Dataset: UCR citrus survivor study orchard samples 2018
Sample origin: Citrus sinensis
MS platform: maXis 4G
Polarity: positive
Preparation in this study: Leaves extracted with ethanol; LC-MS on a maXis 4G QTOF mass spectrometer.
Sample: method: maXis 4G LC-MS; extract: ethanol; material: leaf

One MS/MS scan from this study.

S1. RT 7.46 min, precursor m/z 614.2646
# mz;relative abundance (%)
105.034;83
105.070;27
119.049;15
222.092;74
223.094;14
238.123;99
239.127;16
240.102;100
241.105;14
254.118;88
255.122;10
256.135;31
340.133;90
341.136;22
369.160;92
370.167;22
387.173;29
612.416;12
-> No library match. Formula: undetermined. Fragments with one fitting formula: 105.070 C8H9+.
